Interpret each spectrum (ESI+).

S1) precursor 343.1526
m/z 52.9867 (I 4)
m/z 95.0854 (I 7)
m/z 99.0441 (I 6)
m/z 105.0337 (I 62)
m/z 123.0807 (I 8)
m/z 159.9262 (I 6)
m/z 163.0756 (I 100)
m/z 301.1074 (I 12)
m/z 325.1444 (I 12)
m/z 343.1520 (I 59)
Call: Formula candidates: C20H23O5+ 0.85. Under C20H23O5+: fragment formulas: 325.1444 C20H21O4+, 301.1074 C17H17O5+, 163.0756 C10H11O2+, 105.0337 C7H5O+, 99.0441 C5H7O2+, 95.0854 C7H11+. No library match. RT 5.0 min.

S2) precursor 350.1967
m/z 67.0685 (I 3)
m/z 71.0494 (I 5) C4H7O+
m/z 81.0701 (I 3)
m/z 95.0500 (I 4)
m/z 97.0284 (I 4)
m/z 97.0650 (I 10) C6H9O+
m/z 99.0439 (I 5) C5H7O2+
m/z 101.0597 (I 6) C5H9O2+
m/z 111.0445 (I 4) C6H7O2+
m/z 111.0810 (I 4)
m/z 123.0809 (I 9)
m/z 125.0602 (I 5) C7H9O2+
m/z 131.0709 (I 4) C6H11O3+
m/z 166.0990 (I 10) C10H14O2+•
m/z 169.0854 (I 5) C9H13O3+
m/z 175.0757 (I 19) C11H11O2+
m/z 193.0862 (I 19) C11H13O3+
m/z 203.0706 (I 11) C12H11O3+
m/z 217.1226 (I 69) C14H17O2+
m/z 218.1263 (I 4)
m/z 221.0813 (I 9) C12H13O4+
m/z 231.0656 (I 12)
m/z 235.1332 (I 70) C14H19O3+
m/z 236.1365 (I 6)
m/z 245.1176 (I 100) C15H17O3+
m/z 246.1219 (I 8)
m/z 249.1087 (I 4)
m/z 263.1284 (I 99) C15H19O4+ (loss of C4H9NO)
m/z 264.1317 (I 8)
m/z 273.1126 (I 54) C16H17O4+ (loss of C3H11NO)
m/z 305.1757 (I 21) C18H25O4+ (loss of CH3NO)
m/z 338.0012 (I 4)
Call: Likely formula C19H24O5 ([M+NH4]+, ion C19H28NO5+). (p = 0.87). RT 4.9 min.

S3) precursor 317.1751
m/z 83.0857 (I 2) C6H11+
m/z 95.0857 (I 4) C7H11+
m/z 97.0650 (I 2) C6H9O+
m/z 99.0439 (I 3) C5H7O2+
m/z 101.0596 (I 3) C5H9O2+
m/z 109.1011 (I 3) C8H13+
m/z 115.0758 (I 2) C6H11O2+
m/z 123.0802 (I 3)
m/z 123.1169 (I 2) C9H15+
m/z 136.8681 (I 2)
m/z 138.9226 (I 2)
m/z 193.0869 (I 3) C11H13O3+
m/z 205.1218 (I 3) C13H17O2+
m/z 229.1233 (I 3) C15H17O2+ (loss of C4H8O2)
m/z 239.1066 (I 3) C16H15O2+ (loss of C3H10O2)
m/z 247.1322 (I 3) C15H19O3+ (loss of C4H6O)
m/z 257.1172 (I 5) C16H17O3+ (loss of C3H8O)
m/z 275.1286 (I 24) C16H19O4+ (loss of C3H6)
m/z 296.9608 (I 2)
m/z 317.1750 (I 100) C19H25O4+ (precursor)
Call: Ion formula probably C19H25O4+. A better scan would help confirm this. (p = 0.89). RT 5.2 min.

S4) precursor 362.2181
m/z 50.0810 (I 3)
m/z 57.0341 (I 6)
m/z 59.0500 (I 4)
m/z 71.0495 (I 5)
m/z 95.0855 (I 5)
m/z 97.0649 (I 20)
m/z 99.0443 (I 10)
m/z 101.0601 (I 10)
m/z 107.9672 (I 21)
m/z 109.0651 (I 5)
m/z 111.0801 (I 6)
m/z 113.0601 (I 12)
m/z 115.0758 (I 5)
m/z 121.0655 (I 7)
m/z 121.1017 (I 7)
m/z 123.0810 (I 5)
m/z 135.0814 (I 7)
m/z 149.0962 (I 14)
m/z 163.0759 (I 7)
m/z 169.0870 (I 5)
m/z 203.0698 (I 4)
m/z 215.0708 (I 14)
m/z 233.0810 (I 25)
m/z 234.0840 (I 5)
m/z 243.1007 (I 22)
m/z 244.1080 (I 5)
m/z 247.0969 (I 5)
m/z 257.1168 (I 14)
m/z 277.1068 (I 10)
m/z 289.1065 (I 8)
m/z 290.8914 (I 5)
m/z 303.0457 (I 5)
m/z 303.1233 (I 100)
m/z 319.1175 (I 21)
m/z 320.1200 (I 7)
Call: Ion formula probably C17H32NO7+. Some main peaks are unassigned, so the spectrum may be mixed. RT 4.9 min.

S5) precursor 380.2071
m/z 71.0495 (I 8) C4H7O+
m/z 99.0440 (I 3)
m/z 127.0393 (I 48) C6H7O3+
m/z 208.2581 (I 2)
m/z 215.1067 (I 2)
m/z 219.0657 (I 25) C12H11O4+
m/z 232.1590 (I 3)
m/z 233.1172 (I 11) C14H17O3+
m/z 261.1124 (I 100) C15H17O4+
m/z 262.1161 (I 11)
m/z 289.1427 (I 4) C17H21O4+ (loss of C3H9NO2)
m/z 331.1554 (I 3)
Call: Likely formula C20H26O6 ([M+NH4]+, ion C20H30NO6+). (p = 0.89). RT 5.2 min.

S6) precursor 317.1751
m/z 95.0856 (I 5) C7H11+
m/z 99.0446 (I 2)
m/z 101.0599 (I 2)
m/z 109.1014 (I 2)
m/z 123.0808 (I 4)
m/z 205.0868 (I 3)
m/z 211.1119 (I 3)
m/z 229.1222 (I 4)
m/z 247.1327 (I 15) C15H19O3+ (loss of C4H6O)
m/z 248.1369 (I 5)
m/z 257.1174 (I 5) C16H17O3+ (loss of C3H8O)
m/z 271.1704 (I 3)
m/z 275.1282 (I 100) C16H19O4+ (loss of C3H6)
m/z 276.1314 (I 40)
m/z 277.1364 (I 3)
m/z 317.1751 (I 92) C19H25O4+ (precursor)
Call: Likely formula C19H24O4 ([M+H]+, ion C19H25O4+). (p = 0.78). RT 5.2 min.

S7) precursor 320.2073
m/z 55.0548 (I 12) C4H7+
m/z 57.0340 (I 9) C3H5O+
m/z 59.0496 (I 14) C3H7O+
m/z 67.0546 (I 6) C5H7+
m/z 69.0702 (I 7) C5H9+
m/z 71.0497 (I 12) C4H7O+
m/z 73.0652 (I 38) C4H9O+
m/z 85.0289 (I 5) C4H5O2+
m/z 85.0650 (I 15) C5H9O+
m/z 86.0049 (I 4)
m/z 92.0658 (I 5)
m/z 95.0855 (I 16) C7H11+
m/z 97.0650 (I 49) C6H9O+
m/z 99.0440 (I 21) C5H7O2+
m/z 99.0805 (I 13) C6H11O+
m/z 101.0599 (I 21) C5H9O2+
m/z 109.0654 (I 12) C7H9O+
m/z 109.1016 (I 10) C8H13+
m/z 111.0445 (I 6) C6H7O2+
m/z 111.0806 (I 12) C7H11O+
m/z 113.0600 (I 23) C6H9O2+
m/z 115.0756 (I 21) C6H11O2+
m/z 123.0806 (I 18)
m/z 123.1176 (I 7) C9H15+
m/z 125.0601 (I 17) C7H9O2+
m/z 127.0754 (I 10) C7H11O2+
m/z 131.0702 (I 7) C6H11O3+
m/z 139.0761 (I 8) C8H11O2+
m/z 141.0919 (I 8) C8H13O2+
m/z 154.0663 (I 6) C11H8N+
m/z 205.1227 (I 7) C13H17O2+
m/z 233.1173 (I 59)
m/z 251.1282 (I 100)
m/z 283.8824 (I 6)
m/z 301.1435 (I 27)
m/z 302.1472 (I 37)
Call: Ion formula probably C15H30NO6+. (p = 0.75). RT 5.2 min.

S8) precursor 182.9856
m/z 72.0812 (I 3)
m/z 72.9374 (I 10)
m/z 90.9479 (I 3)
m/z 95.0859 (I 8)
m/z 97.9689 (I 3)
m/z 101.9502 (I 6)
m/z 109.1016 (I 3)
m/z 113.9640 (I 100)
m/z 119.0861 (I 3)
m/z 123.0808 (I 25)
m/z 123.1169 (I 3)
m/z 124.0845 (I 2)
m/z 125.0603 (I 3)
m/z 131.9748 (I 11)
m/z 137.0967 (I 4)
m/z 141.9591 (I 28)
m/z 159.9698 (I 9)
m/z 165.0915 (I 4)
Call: Likely inorganic or metal-containing ion. (p = 0.80). RT 5.1 min.

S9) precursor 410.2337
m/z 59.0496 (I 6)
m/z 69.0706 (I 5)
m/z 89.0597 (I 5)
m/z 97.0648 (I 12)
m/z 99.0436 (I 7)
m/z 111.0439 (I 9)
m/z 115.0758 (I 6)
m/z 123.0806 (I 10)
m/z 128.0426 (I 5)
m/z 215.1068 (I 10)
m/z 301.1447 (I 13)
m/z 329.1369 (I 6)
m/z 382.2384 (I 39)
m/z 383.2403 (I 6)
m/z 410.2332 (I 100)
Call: Losses from the precursor: CO to 382.2384. Formula candidates: C25H32NO4+ 0.86. The first would be C25H31NO4 as [M+H]+. Under C25H32NO4+: main product ions: 382.2384 C24H32NO3+, 301.1447 C18H21O4+, 215.1068 C14H15O2+, 115.0758 C6H11O2+, 111.0439 C6H7O2+, 99.0436 C5H7O2+, 97.0648 C6H9O+, 69.0706 C5H9+, 59.0496 C3H7O+. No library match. RT 5.1 min.

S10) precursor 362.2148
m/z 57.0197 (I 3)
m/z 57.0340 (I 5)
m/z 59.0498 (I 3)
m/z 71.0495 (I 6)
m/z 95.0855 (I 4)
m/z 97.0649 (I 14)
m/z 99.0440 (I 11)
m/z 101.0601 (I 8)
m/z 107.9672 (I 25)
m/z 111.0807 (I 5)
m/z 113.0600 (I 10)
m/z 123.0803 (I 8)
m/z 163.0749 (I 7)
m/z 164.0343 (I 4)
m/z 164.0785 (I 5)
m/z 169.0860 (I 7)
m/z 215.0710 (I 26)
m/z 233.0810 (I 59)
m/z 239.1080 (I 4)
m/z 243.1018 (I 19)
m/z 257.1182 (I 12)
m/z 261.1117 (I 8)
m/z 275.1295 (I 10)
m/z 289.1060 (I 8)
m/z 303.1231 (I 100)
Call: Small ions: 113.0600 C6H9O2+, 101.0601 C5H9O2+, 71.0495 C4H7O+, 57.0340 C3H5O+. No formula scored well. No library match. RT 4.9 min.

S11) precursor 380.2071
m/z 71.0495 (I 9) C4H7O+
m/z 97.0652 (I 2)
m/z 99.0442 (I 2)
m/z 127.0393 (I 53) C6H7O3+
m/z 128.0429 (I 6)
m/z 215.1065 (I 3)
m/z 219.0655 (I 22) C12H11O4+
m/z 220.0693 (I 3)
m/z 233.1174 (I 11) C14H17O3+
m/z 261.1126 (I 100) C15H17O4+
m/z 262.1158 (I 27)
m/z 263.1183 (I 2)
m/z 275.1272 (I 3)
m/z 289.1438 (I 4)
m/z 290.1466 (I 2)
Call: Likely formula C20H26O6 ([M+NH4]+, ion C20H30NO6+). (p = 0.89). RT 5.2 min.

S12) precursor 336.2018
m/z 52.0244 (I 5)
m/z 55.0546 (I 7) C4H7+
m/z 57.0340 (I 12) C3H5O+
m/z 59.0496 (I 16) C3H7O+
m/z 69.0703 (I 14) C5H9+
m/z 73.0652 (I 7) C4H9O+
m/z 79.0544 (I 6) C6H7+
m/z 80.9480 (I 6)
m/z 81.0702 (I 13) C6H9+
m/z 83.0494 (I 14) C5H7O+
m/z 85.0285 (I 8) C4H5O2+
m/z 85.0646 (I 5) C5H9O+
m/z 95.0495 (I 7) C6H7O+
m/z 95.0855 (I 20) C7H11+
m/z 97.0650 (I 94) C6H9O+
m/z 99.0443 (I 31) C5H7O2+
m/z 101.0599 (I 95) C5H9O2+
m/z 107.0859 (I 8) C8H11+
m/z 109.0651 (I 46) C7H9O+
m/z 111.0442 (I 25) C6H7O2+
m/z 113.0601 (I 15) C6H9O2+
m/z 115.0757 (I 91) C6H11O2+
m/z 123.0809 (I 100)
m/z 125.0602 (I 31) C7H9O2+
m/z 127.0759 (I 10) C7H11O2+
m/z 141.0914 (I 8) C8H13O2+
m/z 145.0497 (I 8) C6H9O4+
m/z 151.0760 (I 8) C9H11O2+
m/z 155.1066 (I 7) C9H15O2+
m/z 157.0870 (I 7) C8H13O3+
m/z 169.0857 (I 33) C9H13O3+
m/z 205.1225 (I 8) C13H17O2+
m/z 239.0882 (I 8)
m/z 263.1276 (I 12)
m/z 297.0396 (I 6)
m/z 331.7011 (I 6)
Call: Likely formula C15H26O7 ([M+NH4]+, ion C15H30NO7+). (p = 0.87). RT 4.9 min.

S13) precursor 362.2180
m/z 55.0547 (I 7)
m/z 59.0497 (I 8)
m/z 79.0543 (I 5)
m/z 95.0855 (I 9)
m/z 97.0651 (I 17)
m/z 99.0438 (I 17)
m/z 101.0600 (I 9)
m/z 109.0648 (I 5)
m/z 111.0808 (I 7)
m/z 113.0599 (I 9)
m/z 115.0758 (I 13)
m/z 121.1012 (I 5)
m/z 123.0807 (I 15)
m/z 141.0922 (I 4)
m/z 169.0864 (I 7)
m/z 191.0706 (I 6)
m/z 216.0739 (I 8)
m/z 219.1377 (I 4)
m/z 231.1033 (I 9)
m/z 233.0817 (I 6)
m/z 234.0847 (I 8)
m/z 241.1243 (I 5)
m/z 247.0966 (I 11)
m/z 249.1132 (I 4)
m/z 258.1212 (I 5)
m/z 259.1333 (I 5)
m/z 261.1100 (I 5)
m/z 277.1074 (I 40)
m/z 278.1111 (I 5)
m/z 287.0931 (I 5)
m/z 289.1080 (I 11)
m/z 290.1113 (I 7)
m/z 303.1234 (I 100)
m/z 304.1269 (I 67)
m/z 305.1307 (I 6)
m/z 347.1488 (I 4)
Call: Ion formula C17H32NO7+; adduct and structure open. A better scan would help confirm this. Some main peaks are unassigned, so the spectrum may be mixed. RT 4.9 min.

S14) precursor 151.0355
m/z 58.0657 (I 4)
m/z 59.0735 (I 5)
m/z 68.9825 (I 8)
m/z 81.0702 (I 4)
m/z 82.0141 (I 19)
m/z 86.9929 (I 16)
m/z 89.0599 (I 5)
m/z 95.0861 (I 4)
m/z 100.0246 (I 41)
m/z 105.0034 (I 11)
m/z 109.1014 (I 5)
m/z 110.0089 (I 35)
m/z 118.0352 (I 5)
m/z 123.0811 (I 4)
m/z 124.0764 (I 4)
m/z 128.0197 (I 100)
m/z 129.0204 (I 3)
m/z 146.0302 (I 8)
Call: Reads as magnesium adduct ion (MgC5H7N2O2+). (p = 0.79). RT 5.2 min.

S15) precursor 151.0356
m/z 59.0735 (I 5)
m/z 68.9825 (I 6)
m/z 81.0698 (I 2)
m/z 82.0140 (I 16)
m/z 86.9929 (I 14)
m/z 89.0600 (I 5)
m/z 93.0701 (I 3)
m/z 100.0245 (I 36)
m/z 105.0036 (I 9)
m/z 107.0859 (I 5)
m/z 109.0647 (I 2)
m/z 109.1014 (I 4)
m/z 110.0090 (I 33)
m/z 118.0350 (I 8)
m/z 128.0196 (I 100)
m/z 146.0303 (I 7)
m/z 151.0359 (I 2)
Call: Reads as magnesium adduct ion (MgC5H7N2O2+). (p = 0.79). RT 4.9 min.

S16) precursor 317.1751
m/z 55.0548 (I 2)
m/z 59.0499 (I 3)
m/z 67.0549 (I 2)
m/z 69.0702 (I 2)
m/z 81.0701 (I 2)
m/z 95.0856 (I 7) C7H11+
m/z 97.0650 (I 14) C6H9O+
m/z 99.0442 (I 11) C5H7O2+
m/z 99.0804 (I 2)
m/z 101.0599 (I 10) C5H9O2+
m/z 109.0648 (I 3)
m/z 109.1015 (I 5) C8H13+
m/z 111.0805 (I 3)
m/z 113.0596 (I 3)
m/z 115.0757 (I 5) C6H11O2+
m/z 121.1018 (I 2)
m/z 123.0807 (I 6)
m/z 125.0962 (I 3)
m/z 151.0753 (I 3)
m/z 165.0911 (I 3)
m/z 179.1073 (I 2)
m/z 186.9095 (I 2)
m/z 205.0858 (I 3)
m/z 229.1230 (I 3)
m/z 230.1259 (I 2)
m/z 247.1336 (I 21) C15H19O3+ (loss of C4H6O)
m/z 248.1368 (I 4)
m/z 257.1184 (I 5) C16H17O3+ (loss of C3H8O)
m/z 259.0972 (I 8) C15H15O4+ (loss of C4H10)
m/z 275.1283 (I 100) C16H19O4+ (loss of C3H6)
m/z 276.1315 (I 36)
m/z 277.1073 (I 2)
m/z 301.1432 (I 3)
m/z 317.1752 (I 53) C19H25O4+ (precursor)
Call: Likely formula C19H24O4 ([M+H]+, ion C19H25O4+). (p = 0.77). RT 5.2 min.

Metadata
Sample origin: Homo sapiens
Instrument: Q Exactive
Study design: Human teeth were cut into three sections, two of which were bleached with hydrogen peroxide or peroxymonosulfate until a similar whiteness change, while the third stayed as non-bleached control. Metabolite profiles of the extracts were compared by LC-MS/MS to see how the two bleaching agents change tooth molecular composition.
Material: tooth crown (enamel and dentin)
Method: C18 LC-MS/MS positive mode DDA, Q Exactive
Treatment: peroxymonosulfate bleaching
Title: phase 3 300 human teeth samples
